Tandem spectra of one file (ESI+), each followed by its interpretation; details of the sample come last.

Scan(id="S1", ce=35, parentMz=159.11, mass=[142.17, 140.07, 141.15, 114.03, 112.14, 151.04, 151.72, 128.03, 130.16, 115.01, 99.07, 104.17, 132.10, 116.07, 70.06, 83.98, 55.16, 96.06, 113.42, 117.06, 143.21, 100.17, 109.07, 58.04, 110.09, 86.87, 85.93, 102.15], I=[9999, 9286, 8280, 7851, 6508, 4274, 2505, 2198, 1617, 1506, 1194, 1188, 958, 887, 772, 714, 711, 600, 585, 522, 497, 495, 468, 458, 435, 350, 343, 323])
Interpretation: Ion formula probably C7H15N2O2+. This spectrum alone may not be enough to confirm it. It comes off at 7.0 min.

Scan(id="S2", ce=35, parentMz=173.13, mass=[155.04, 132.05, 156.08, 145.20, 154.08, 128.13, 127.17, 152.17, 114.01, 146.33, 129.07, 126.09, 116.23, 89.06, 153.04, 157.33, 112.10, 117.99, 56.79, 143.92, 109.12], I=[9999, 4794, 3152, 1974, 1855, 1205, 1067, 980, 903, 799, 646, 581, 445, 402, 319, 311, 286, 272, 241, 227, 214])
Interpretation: Ion formula probably C8H17N2O2+. This spectrum alone may not be enough to confirm it. It comes off at 11.6 min.

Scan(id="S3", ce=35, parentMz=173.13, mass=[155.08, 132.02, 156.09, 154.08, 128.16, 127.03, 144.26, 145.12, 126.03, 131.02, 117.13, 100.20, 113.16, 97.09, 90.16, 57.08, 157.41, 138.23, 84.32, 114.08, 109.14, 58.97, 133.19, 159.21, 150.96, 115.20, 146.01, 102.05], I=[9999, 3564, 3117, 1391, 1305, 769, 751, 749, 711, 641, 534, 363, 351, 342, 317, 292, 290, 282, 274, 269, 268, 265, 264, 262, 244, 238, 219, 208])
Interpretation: Ion formula probably C8H17N2O2+. This spectrum alone may not be enough to confirm it. It comes off at 11.6 min.

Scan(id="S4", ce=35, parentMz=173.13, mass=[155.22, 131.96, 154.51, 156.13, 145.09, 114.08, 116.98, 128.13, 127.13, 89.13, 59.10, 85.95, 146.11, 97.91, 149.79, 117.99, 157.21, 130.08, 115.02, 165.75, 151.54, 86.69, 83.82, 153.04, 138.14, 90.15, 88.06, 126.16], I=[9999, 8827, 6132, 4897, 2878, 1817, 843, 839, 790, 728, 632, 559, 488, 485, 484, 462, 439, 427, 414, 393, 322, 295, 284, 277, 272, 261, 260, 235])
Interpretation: Ion formula probably C8H17N2O2+. This spectrum alone may not be enough to confirm it. It comes off at 12.0 min.

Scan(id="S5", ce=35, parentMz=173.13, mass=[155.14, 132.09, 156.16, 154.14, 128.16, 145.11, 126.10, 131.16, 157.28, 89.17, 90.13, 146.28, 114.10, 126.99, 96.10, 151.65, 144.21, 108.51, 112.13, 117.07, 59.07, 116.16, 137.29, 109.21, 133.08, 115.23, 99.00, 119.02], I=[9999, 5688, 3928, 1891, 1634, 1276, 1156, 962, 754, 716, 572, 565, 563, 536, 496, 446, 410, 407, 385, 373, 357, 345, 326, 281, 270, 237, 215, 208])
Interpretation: Ion formula probably C8H17N2O2+. This spectrum alone may not be enough to confirm it. The spectrum may be mixed. It comes off at 12.0 min.

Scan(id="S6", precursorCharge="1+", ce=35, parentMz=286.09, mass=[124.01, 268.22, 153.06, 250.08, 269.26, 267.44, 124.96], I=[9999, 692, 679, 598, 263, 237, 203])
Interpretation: Ion formula probably C12H16NO7+. This spectrum alone may not be enough to confirm it. It comes off at 12.9 min.

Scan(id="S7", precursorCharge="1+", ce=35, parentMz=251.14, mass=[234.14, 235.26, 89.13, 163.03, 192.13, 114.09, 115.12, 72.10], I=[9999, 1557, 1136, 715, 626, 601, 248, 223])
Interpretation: Ion formula probably C13H19N2O3+. This spectrum alone may not be enough to confirm it. The spectrum may be mixed. It comes off at 14.4 min.

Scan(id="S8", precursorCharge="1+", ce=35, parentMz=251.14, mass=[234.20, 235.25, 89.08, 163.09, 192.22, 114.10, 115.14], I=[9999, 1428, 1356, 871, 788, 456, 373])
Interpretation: Ion formula probably C13H19N2O3+. This spectrum alone may not be enough to confirm it. The spectrum may be mixed. It comes off at 14.5 min.

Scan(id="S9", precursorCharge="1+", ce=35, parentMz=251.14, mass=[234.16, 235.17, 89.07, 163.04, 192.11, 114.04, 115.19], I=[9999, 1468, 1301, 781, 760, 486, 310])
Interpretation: Ion formula probably C13H19N2O3+. This spectrum alone may not be enough to confirm it. The spectrum may be mixed. It comes off at 14.7 min.

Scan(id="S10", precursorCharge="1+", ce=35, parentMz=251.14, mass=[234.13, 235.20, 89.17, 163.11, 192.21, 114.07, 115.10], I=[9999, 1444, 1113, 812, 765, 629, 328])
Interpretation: Ion formula probably C13H19N2O3+. This spectrum alone may not be enough to confirm it. The spectrum may be mixed. It comes off at 14.8 min.

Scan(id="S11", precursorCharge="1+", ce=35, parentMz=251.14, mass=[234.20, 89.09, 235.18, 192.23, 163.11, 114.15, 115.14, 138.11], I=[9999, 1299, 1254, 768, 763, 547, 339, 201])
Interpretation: Ion formula probably C13H19N2O3+. This spectrum alone may not be enough to confirm it. The spectrum may be mixed. It comes off at 14.8 min.

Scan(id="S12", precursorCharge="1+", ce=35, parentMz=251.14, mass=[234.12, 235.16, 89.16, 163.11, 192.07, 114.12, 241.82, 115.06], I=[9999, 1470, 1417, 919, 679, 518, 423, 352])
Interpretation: Ion formula probably C13H19N2O3+. This spectrum alone may not be enough to confirm it. It comes off at 14.9 min.

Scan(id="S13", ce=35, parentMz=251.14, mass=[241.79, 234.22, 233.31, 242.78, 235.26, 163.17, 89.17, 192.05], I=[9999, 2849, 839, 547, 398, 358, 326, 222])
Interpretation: Ion formula probably C13H19N2O3+. This spectrum alone may not be enough to confirm it. It comes off at 15.0 min.

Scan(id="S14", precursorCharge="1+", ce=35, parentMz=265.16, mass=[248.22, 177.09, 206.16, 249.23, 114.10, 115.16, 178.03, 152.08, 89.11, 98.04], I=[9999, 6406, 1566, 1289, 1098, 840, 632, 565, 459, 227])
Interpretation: Ion formula probably C14H21N2O3+. This spectrum alone may not be enough to confirm it. It comes off at 16.5 min.

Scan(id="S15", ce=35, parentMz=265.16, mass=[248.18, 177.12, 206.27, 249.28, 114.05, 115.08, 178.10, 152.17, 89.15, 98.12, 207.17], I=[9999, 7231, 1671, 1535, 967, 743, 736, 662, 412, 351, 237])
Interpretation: Ion formula probably C14H21N2O3+. This spectrum alone may not be enough to confirm it. It comes off at 16.6 min.

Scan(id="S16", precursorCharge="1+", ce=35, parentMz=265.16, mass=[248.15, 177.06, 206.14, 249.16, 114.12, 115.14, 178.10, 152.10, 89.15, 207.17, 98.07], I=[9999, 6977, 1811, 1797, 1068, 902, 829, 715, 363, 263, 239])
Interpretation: Ion formula probably C14H21N2O3+. This spectrum alone may not be enough to confirm it. Confidence 0.70. It comes off at 16.7 min.
Chance of each structure for C14H20N2O3 [M+H]+: 0.40 Feruloylputrescine, COc1cc(C=CC(=O)NCCCCN)ccc1O | 0.60 other

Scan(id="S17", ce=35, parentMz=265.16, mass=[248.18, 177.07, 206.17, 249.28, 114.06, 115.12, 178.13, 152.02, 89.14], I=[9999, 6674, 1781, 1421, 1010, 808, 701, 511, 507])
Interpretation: Ion formula probably C14H21N2O3+. This spectrum alone may not be enough to confirm it. It comes off at 16.7 min.

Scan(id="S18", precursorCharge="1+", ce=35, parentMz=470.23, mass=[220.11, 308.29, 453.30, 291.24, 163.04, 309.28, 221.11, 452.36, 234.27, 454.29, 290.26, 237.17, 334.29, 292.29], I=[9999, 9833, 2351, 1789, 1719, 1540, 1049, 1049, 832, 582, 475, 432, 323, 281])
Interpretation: Ion formula probably C25H32N3O6+. This spectrum alone may not be enough to confirm it. It comes off at 18.2 min.

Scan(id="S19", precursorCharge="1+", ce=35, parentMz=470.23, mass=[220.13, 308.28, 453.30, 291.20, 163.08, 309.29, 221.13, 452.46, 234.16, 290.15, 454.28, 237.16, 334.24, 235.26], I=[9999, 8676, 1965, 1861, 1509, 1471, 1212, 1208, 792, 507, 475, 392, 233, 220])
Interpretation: Ion formula probably C25H32N3O6+. This spectrum alone may not be enough to confirm it. It comes off at 18.3 min.

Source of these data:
Organism listed for the study: Solanum melongena
MS platform: LTQ-FT (Thermo Fisher Scientific)
Sample: tissue: flesh of fruit; cultivar: Senryounigou; organism: Solanum melongena
Project: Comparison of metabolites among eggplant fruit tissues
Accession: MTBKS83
